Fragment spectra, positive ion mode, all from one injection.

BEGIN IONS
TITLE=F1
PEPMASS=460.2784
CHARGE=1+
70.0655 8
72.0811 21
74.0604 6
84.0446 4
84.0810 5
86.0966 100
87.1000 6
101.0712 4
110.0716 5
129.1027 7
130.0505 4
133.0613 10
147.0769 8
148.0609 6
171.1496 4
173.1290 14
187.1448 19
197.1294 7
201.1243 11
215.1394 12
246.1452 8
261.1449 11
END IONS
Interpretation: C20H38N5O7+; most likely C20H37N5O7 as [M+H]+. No structure assigned. Confidence 0.81. Eluted at 1.9 min.
Annotated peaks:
  70.0655 C4H8N+
  72.0811 C4H10N+
  74.0604 C3H8NO+
  84.0446 C4H6NO+
  84.0810 C5H10N+
  86.0966 C5H12N+
  101.0712 C4H9N2O+
  110.0716 C5H8N3+
  129.1027 C6H13N2O+
  133.0613 C4H9N2O3+
  147.0769 C5H11N2O3+
  148.0609 C5H10NO4+
  171.1496 C9H19N2O+
  173.1290 C8H17N2O2+
  187.1448 C9H19N2O2+
  197.1294 C10H17N2O2+
  201.1243 C9H17N2O3+
  215.1394 C10H19N2O3+
  246.1452 C10H20N3O4+
  261.1449 C11H21N2O5+

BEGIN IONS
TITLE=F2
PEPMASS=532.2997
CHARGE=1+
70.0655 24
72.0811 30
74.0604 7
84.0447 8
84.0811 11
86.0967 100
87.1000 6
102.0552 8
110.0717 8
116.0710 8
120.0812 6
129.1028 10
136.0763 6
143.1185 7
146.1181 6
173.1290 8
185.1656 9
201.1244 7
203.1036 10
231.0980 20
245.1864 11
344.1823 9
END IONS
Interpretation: Small ions: 173.1290 C8H17N2O2+, 146.1181 C7H16NO2+, 143.1185 C7H15N2O+, 136.0763 C8H10NO+, 129.1028 C6H13N2O+, 120.0812 C8H10N+, 116.0710 C5H10NO2+, 110.0717 C5H8N3+, 102.0552 C4H8NO2+, 86.0967 C5H12N+, 84.0811 C5H10N+, 84.0447 C4H6NO+, 74.0604 C3H8NO+, 72.0811 C4H10N+, 70.0655 C4H8N+. Often a marker: 86.0967 (leucine or isoleucine immonium), 70.0655 (proline immonium); isomers are possible. Eluted at 1.9 min.

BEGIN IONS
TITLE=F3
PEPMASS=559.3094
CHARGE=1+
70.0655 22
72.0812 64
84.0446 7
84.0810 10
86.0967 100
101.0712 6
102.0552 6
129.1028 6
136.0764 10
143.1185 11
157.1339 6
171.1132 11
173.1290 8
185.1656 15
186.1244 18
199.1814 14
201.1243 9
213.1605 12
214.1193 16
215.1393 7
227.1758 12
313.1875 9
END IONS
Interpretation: Tentative composition C24H43N6O9+. The call may need more than this one scan. Confidence 0.59. Eluted at 2.0 min.
Annotated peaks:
  70.0655 C4H8N+
  72.0812 C4H10N+
  84.0446 C4H6NO+
  84.0810 C5H10N+
  86.0967 C5H12N+
  101.0712 C4H9N2O+
  102.0552 C4H8NO2+
  129.1028 C6H13N2O+
  136.0764 C8H10NO+
  143.1185 C7H15N2O+
  157.1339 C8H17N2O+
  171.1132 C8H15N2O2+
  173.1290 C8H17N2O2+
  185.1656 C10H21N2O+
  186.1244 C8H16N3O2+
  199.1814 C11H23N2O+
  201.1243 C9H17N2O3+
  213.1605 C11H21N2O2+
  214.1193 C9H16N3O3+
  215.1393 C10H19N2O3+
  227.1758 C12H23N2O2+

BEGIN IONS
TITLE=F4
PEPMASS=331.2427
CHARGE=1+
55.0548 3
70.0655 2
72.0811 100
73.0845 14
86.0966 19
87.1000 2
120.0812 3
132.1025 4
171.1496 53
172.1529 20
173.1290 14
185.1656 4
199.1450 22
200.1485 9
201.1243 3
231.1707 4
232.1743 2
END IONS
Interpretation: C16H32N3O4+; most likely C16H31N3O4 as [M+H]+. No structure assigned. The selected precursor is its M+1 isotope peak. Confidence 0.84. Eluted at 2.1 min.

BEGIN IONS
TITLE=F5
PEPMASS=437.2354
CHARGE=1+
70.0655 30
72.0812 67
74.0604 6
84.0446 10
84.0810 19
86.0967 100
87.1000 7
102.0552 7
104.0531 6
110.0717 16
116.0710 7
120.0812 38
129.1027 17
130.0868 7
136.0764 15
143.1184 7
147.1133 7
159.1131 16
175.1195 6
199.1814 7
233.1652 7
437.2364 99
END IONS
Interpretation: Small ions: 159.1131 C7H15N2O2+, 147.1133 C6H15N2O2+, 143.1184 C7H15N2O+, 136.0764 C8H10NO+, 130.0868 C6H12NO2+, 129.1027 C6H13N2O+, 120.0812 C8H10N+, 116.0710 C5H10NO2+, 110.0717 C5H8N3+, 102.0552 C4H8NO2+, 86.0967 C5H12N+, 84.0810 C5H10N+, 84.0446 C4H6NO+, 74.0604 C3H8NO+, 72.0812 C4H10N+, 70.0655 C4H8N+. Often a marker: 120.0812 (phenylalanine immonium), 110.0717 (histidine immonium), 86.0967 (leucine or isoleucine immonium); isomers are possible. Eluted at 2.1 min.

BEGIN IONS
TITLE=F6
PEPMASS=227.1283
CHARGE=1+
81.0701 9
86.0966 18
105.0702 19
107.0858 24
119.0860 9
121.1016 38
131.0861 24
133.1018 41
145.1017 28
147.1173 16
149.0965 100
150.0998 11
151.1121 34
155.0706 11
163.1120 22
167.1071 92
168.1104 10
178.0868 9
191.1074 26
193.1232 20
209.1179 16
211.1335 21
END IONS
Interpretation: Mass differences fit H2O to 209.1179, 2 H2O to 191.1074, C2H4O2 to 167.1071, CH2O2 + H2O to 163.1120. Small ions: 163.1120 C11H15O+, 155.0706 C8H11O3+, 151.1121 C10H15O+, 149.0965 C10H13O+, 147.1173 C11H15+, 133.1018 C10H13+, 119.0860 C9H11+, 107.0858 C8H11+, 105.0702 C8H9+, 86.0966 C5H12N+, 81.0701 C6H9+. Often a marker: 86.0966 (leucine or isoleucine immonium); isomers are possible. Eluted at 2.3 min.

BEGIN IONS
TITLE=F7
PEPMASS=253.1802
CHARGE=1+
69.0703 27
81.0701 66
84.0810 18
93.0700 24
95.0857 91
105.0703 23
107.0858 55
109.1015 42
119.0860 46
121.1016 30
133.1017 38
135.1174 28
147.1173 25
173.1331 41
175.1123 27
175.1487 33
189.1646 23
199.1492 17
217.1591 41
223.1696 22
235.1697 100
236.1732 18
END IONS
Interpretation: Mass differences fit H2O to 235.1697, CH2O to 223.1696, 2 H2O to 217.1591, CH2O2 + H2O to 189.1646. Small ions: 147.1173 C11H15+, 133.1017 C10H13+, 119.0860 C9H11+, 109.1015 C8H13+, 107.0858 C8H11+, 105.0703 C8H9+, 95.0857 C7H11+, 93.0700 C7H9+, 81.0701 C6H9+, 69.0703 C5H9+. Eluted at 2.5 min.

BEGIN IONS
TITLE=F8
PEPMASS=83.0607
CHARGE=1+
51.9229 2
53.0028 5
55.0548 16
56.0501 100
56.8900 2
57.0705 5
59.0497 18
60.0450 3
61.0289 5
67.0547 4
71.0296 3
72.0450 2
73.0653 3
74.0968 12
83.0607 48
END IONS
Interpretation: [M+H]+ of C4H6N2; best candidate, uncertain: Fomepizole, Cc1cn[nH]c1. Likely class: Azoles. Confidence 0.62. Eluted at 2.7 min.
Annotated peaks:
  56.0501 C3H6N+ (HCN lost)
  83.0607 precursor
Structure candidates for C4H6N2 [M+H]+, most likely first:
  Fomepizole, Cc1cn[nH]c1: 62%
  4-methylimidazole, Cc1cnc[nH]1: 6%
  none of these: 32%

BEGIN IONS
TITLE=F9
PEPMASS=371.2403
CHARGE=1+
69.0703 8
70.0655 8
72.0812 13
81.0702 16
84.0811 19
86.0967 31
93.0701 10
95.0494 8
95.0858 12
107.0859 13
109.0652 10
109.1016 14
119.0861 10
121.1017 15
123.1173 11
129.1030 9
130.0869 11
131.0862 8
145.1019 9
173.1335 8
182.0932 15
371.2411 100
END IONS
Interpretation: Tentative formulas, best first: C16H31N6O4+ (100% of fragment height). Small ions: 173.1335 C13H17+, 145.1019 C11H13+, 131.0862 C10H11+, 130.0869 C6H12NO2+, 129.1030 C6H13N2O+, 123.1173 C9H15+, 119.0861 C9H11+, 109.1016 C8H13+, 109.0652 C7H9O+, 107.0859 C8H11+, 95.0858 C7H11+, 95.0494 C6H7O+, 93.0701 C7H9+, 86.0967 C5H12N+, 84.0811 C5H10N+, 81.0702 C6H9+, 72.0812 C4H10N+, 70.0655 C4H8N+, 69.0703 C5H9+. Often a marker: 86.0967 (leucine or isoleucine immonium), 84.0811 (lysine or pipecolate immonium), 70.0655 (proline immonium); isomers are possible. Eluted at 2.9 min.

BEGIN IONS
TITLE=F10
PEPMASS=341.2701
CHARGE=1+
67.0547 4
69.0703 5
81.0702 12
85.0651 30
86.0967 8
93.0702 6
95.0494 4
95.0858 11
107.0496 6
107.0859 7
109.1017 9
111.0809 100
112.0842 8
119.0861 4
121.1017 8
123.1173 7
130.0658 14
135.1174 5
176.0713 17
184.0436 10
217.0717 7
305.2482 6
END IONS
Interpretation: C20H37O4+; most likely C20H36O4 as [M+H]+. No structure assigned. Confidence 0.76. Eluted at 3.0 min.
Annotated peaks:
  67.0547 C5H7+
  69.0703 C5H9+
  81.0702 C6H9+
  85.0651 C5H9O+
  93.0702 C7H9+
  95.0494 C6H7O+
  95.0858 C7H11+
  107.0496 C7H7O+
  107.0859 C8H11+
  109.1017 C8H13+
  111.0809 C7H11O+
  119.0861 C9H11+
  123.1173 C9H15+
  305.2482 C20H33O2+ (2 H2O lost)

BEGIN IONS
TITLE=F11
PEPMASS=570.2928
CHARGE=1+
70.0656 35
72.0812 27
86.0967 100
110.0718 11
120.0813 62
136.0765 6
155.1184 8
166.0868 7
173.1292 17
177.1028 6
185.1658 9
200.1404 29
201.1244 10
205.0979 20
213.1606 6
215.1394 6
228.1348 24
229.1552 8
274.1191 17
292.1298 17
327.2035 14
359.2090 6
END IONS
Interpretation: Tentative composition C29H40N5O7+. The call may need more than this one scan. Confidence 0.55. Eluted at 3.0 min.
Annotated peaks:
  70.0656 C4H8N+
  72.0812 C4H10N+
  86.0967 C5H12N+
  110.0718 C5H8N3+
  120.0813 C8H10N+
  136.0765 C8H10NO+
  155.1184 C8H15N2O+
  166.0868 C9H12NO2+
  173.1292 C8H17N2O2+
  177.1028 C10H13N2O+
  185.1658 C10H21N2O+
  200.1404 C9H18N3O2+
  201.1244 C9H17N2O3+
  205.0979 C11H13N2O2+
  213.1606 C11H21N2O2+
  215.1394 C10H19N2O3+
  228.1348 C10H18N3O3+
  229.1552 C11H21N2O3+
  274.1191 C14H16N3O3+
  292.1298 C14H18N3O4+
  327.2035 C15H27N4O4+

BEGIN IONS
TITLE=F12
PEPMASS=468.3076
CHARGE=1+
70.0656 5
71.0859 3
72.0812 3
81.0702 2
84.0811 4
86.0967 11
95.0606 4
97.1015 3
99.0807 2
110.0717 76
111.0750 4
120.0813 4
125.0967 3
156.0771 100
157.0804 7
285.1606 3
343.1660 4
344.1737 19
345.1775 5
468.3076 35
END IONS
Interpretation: C24H42N3O6+; most likely C24H41N3O6 as [M+H]+. No structure assigned. Likely class: Carboxylic acids and derivatives. A better scan would help confirm this. Confidence 0.85. Eluted at 3.0 min.
Annotated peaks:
  70.0656 C4H8N+
  84.0811 C5H10N+
  86.0967 C5H12N+
  110.0717 C5H8N3+
  156.0771 C6H10N3O2+
  468.3076 precursor

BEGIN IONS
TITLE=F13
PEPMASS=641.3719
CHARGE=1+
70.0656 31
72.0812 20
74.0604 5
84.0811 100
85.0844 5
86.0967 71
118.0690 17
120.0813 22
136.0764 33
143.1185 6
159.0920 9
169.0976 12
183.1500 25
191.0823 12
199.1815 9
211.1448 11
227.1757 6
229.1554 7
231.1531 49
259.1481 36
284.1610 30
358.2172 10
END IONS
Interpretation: Small ions: 169.0976 C8H13N2O2+, 159.0920 C10H11N2+, 143.1185 C7H15N2O+, 136.0764 C8H10NO+, 120.0813 C8H10N+, 86.0967 C5H12N+, 84.0811 C5H10N+, 74.0604 C3H8NO+, 72.0812 C4H10N+, 70.0656 C4H8N+. Often a marker: 136.0764 (tyrosine immonium), 120.0813 (phenylalanine immonium), 86.0967 (leucine or isoleucine immonium); isomers are possible. Eluted at 3.0 min.

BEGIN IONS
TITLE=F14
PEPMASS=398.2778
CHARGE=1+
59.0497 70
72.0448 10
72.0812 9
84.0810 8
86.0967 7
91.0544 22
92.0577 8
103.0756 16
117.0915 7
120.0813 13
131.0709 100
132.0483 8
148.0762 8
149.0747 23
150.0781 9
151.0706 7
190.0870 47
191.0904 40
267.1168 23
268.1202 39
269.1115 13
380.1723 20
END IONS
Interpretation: Small ions: 131.0709 C6H11O3+, 120.0813 C8H10N+, 117.0915 C6H13O2+, 103.0756 C5H11O2+, 91.0544 C7H7+, 86.0967 C5H12N+, 84.0810 C5H10N+, 72.0812 C4H10N+, 72.0448 C3H6NO+, 59.0497 C3H7O+. Often a marker: 91.0544 (benzyl or tropylium); isomers are possible. Eluted at 3.3 min.

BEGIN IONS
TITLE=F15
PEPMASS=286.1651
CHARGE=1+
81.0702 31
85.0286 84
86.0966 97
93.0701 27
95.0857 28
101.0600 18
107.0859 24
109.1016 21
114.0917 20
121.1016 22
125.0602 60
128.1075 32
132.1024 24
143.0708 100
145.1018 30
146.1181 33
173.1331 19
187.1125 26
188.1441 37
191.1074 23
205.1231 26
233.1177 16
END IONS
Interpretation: Tentative composition C14H24NO5+. Confidence 0.78. Eluted at 3.3 min.
Annotated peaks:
  81.0702 C6H9+
  85.0286 C4H5O2+
  93.0701 C7H9+
  95.0857 C7H11+
  101.0600 C5H9O2+
  107.0859 C8H11+
  109.1016 C8H13+
  125.0602 C7H9O2+
  143.0708 C7H11O3+
  145.1018 C11H13+
  173.1331 C13H17+
  187.1125 C13H15O+ (CH9NO4 lost)
  188.1441 C13H18N+ (CH6O5 lost)
  191.1074 C12H15O2+ (C2H9NO3 lost)
  205.1231 C13H17O2+ (CH7NO3 lost)
  233.1177 C14H17O3+ (2 H2O + NH3 lost)

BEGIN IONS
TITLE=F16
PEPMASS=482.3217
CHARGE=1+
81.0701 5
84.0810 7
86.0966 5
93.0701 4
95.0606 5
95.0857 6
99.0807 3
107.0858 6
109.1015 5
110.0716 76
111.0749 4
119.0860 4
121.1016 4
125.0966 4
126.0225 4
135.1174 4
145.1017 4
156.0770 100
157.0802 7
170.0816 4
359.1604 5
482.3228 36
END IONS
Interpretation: Small ions: 156.0770 C6H10N3O2+, 110.0716 C5H8N3+, 107.0858 C8H11+, 95.0857 C7H11+, 95.0606 C5H7N2+, 84.0810 C5H10N+, 81.0701 C6H9+. Often a marker: 110.0716 (histidine immonium); isomers are possible. Eluted at 3.4 min.

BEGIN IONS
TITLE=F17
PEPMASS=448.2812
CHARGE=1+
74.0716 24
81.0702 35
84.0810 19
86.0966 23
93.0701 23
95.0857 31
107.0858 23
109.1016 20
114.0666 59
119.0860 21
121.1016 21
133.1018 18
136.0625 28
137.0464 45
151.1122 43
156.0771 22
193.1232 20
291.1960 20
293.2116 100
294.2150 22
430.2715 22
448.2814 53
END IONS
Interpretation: Mass differences fit H2O to 430.2715. Small ions: 156.0771 C6H10N3O2+, 151.1122 C10H15O+, 137.0464 C5H5N4O+, 133.1018 C10H13+, 119.0860 C9H11+, 114.0666 C4H8N3O+, 109.1016 C8H13+, 107.0858 C8H11+, 95.0857 C7H11+, 93.0701 C7H9+, 86.0966 C5H12N+, 84.0810 C5H10N+, 81.0702 C6H9+, 74.0716 C2H8N3+. Often a marker: 86.0966 (leucine or isoleucine immonium), 84.0810 (lysine or pipecolate immonium); isomers are possible. Eluted at 3.5 min.

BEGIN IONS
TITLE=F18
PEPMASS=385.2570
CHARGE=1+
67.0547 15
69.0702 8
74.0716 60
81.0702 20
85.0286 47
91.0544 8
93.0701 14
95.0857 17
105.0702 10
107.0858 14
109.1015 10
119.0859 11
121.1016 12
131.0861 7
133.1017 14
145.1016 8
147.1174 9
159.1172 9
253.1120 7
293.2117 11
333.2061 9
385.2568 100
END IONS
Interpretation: Tentative formulas, best first: C17H33N6O4+ (92% of fragment height). Small ions: 159.1172 C12H15+, 147.1174 C11H15+, 145.1016 C11H13+, 133.1017 C10H13+, 131.0861 C10H11+, 119.0859 C9H11+, 109.1015 C8H13+, 107.0858 C8H11+, 105.0702 C8H9+, 95.0857 C7H11+, 93.0701 C7H9+, 91.0544 C7H7+, 85.0286 C4H5O2+, 81.0702 C6H9+, 74.0716 C2H8N3+, 69.0702 C5H9+, 67.0547 C5H7+. Eluted at 3.6 min.

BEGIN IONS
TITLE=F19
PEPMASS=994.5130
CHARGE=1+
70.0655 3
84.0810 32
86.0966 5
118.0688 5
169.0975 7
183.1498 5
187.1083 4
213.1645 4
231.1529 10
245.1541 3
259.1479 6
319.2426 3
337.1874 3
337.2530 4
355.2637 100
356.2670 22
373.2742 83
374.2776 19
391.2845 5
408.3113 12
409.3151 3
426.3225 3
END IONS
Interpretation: Small ions: 169.0975 C8H13N2O2+, 84.0810 C5H10N+. Often a marker: 84.0810 (lysine or pipecolate immonium); isomers are possible. Eluted at 3.7 min.

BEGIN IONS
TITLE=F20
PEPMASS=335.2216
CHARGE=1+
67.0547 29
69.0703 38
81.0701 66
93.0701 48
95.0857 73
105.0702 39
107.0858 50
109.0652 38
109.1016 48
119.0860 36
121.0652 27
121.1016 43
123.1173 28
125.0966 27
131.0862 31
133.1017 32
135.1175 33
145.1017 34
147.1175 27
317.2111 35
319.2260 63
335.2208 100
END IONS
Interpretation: Ion formula C20H31O4+; adduct and structure open. A better scan would help confirm this. Confidence 0.97. Eluted at 4.1 min.
Annotated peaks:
  67.0547 C5H7+
  69.0703 C5H9+
  81.0701 C6H9+
  93.0701 C7H9+
  95.0857 C7H11+
  105.0702 C8H9+
  107.0858 C8H11+
  109.0652 C7H9O+
  109.1016 C8H13+
  119.0860 C9H11+
  121.0652 C8H9O+
  123.1173 C9H15+
  125.0966 C8H13O+
  131.0862 C10H11+
  133.1017 C10H13+
  145.1017 C11H13+
  147.1175 C11H15+
  317.2111 C20H29O3+ (H2O lost)
  335.2208 precursor
Structure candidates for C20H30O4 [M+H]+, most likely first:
  CC(C)C1(O)C=C2C(=O)CC3C(C)(C(=O)O)CCCC3(C)C2CC1: 8%
  14-deoxyandrographolide, C=C1CCC2C(C)(CO)C(O)CCC2(C)C1CCC1=CCOC1=O: 4%
  CC(C)C1=CC23CCC4C(C)(C(=O)O)CCCC4(C)C2CC1OO3: 3%
  none of these: 85%

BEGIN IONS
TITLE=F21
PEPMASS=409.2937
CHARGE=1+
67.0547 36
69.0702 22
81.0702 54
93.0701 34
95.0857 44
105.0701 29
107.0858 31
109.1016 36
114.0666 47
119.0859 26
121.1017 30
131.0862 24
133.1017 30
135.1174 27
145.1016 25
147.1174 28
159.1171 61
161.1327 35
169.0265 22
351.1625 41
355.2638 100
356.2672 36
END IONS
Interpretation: Likely cholic acid, CC(CCC(=O)O)C1CCC2C3C(O)CC4CC(O)CCC4(C)C3CC(O)C12C or a close isomer (C24H40O5, [M+H]+). Likely class: Steroids and steroid derivatives. Confidence 0.70. Eluted at 4.1 min.
Annotated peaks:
  67.0547 C5H7+
  69.0702 C5H9+
  81.0702 C6H9+
  93.0701 C7H9+
  95.0857 C7H11+
  105.0701 C8H9+
  107.0858 C8H11+
  109.1016 C8H13+
  119.0859 C9H11+
  131.0862 C10H11+
  133.1017 C10H13+
  145.1016 C11H13+
  147.1174 C11H15+
  159.1171 C12H15+
  161.1327 C12H17+
  355.2638 C24H35O2+ (3 H2O lost)

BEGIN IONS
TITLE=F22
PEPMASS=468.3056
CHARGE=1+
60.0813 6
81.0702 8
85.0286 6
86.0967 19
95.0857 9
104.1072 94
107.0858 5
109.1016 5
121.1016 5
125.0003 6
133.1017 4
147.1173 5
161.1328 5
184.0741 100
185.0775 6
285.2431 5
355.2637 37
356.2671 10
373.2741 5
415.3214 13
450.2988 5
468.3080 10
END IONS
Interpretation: Small ions: 107.0858 C8H11+, 104.1072 C5H14NO+, 95.0857 C7H11+, 86.0967 C5H12N+, 85.0286 C4H5O2+, 81.0702 C6H9+, 60.0813 C3H10N+. Often a marker: 104.1072 (choline); isomers are possible. Eluted at 4.8 min.

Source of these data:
Organism: Mus musculus
Instrument: Q-Exactive
Preparation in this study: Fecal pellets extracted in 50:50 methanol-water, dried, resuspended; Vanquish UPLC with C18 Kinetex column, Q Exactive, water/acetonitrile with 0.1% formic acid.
Material: feces
Dataset: assorted dataset
